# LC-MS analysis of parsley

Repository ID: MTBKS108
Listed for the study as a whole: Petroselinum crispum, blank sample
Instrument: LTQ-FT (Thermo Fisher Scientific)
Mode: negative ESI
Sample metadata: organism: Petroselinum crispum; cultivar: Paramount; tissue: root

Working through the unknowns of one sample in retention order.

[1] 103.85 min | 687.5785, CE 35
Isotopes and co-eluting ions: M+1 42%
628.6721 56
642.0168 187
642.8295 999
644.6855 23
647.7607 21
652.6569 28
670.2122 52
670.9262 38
Reads as inorganic or metal-containing ion.

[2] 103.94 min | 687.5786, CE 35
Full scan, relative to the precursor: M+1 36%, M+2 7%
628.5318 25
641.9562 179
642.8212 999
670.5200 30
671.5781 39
Reads as inorganic or metal-containing ion.

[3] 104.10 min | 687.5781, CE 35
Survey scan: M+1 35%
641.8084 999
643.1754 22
Reads as inorganic or metal-containing ion.

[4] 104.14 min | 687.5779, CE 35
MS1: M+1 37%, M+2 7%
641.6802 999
Reads as inorganic or metal-containing ion.

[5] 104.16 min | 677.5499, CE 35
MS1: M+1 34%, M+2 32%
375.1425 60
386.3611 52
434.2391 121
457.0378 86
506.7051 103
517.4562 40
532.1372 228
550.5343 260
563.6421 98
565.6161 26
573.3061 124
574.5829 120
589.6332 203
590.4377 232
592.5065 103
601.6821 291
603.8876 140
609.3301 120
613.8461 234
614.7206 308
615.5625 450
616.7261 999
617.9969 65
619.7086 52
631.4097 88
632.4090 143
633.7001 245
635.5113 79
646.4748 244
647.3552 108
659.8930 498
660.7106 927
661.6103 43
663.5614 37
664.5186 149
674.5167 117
Reads as inorganic or metal-containing ion.

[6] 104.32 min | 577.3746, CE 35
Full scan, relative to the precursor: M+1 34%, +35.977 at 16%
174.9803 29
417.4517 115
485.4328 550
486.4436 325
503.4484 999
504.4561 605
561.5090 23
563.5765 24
Best ion formula, uncertain: C33H53O8-. This scan alone may not settle the call. Much of the strong signal is not assigned to this ion.

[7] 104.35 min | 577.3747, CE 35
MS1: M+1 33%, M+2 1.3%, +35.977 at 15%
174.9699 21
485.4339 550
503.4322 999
Best ion formula, uncertain: C33H53O8-. This scan alone may not settle the call. Much of the strong signal is not assigned to this ion.

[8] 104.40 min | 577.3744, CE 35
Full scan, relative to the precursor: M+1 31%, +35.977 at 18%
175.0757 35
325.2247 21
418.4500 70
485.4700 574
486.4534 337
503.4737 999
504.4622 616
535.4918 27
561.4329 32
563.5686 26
Best ion formula, uncertain: C33H53O8-. This scan alone may not settle the call. Much of the strong signal is not assigned to this ion.

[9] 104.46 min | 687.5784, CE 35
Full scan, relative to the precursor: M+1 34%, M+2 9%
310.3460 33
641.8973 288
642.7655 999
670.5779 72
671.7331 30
Reads as inorganic or metal-containing ion.

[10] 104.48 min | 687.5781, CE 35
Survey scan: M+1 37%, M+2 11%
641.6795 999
Reads as inorganic or metal-containing ion.

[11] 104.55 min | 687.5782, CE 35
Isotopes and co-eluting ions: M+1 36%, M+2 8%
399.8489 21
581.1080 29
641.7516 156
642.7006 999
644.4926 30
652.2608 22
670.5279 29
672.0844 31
Reads as inorganic or metal-containing ion.

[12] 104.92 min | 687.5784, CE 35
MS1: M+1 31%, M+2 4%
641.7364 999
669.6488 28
Reads as inorganic or metal-containing ion.

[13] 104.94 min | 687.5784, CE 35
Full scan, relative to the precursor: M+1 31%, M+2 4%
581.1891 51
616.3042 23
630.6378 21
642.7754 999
Reads as inorganic or metal-containing ion.

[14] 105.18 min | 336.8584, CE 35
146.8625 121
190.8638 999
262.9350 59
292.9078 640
Reads as inorganic or metal-containing ion.

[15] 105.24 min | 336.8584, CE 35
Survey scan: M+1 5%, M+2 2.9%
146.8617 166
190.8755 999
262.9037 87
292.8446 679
Reads as inorganic or metal-containing ion.

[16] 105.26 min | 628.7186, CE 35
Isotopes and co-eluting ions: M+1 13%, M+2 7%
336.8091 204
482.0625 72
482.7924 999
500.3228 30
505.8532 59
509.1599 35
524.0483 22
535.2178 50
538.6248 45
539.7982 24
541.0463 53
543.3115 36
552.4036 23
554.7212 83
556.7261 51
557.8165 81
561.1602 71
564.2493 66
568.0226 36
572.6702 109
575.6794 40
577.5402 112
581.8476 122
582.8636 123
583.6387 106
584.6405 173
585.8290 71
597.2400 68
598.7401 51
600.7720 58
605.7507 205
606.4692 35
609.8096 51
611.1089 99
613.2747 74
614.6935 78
Reads as inorganic or metal-containing ion.
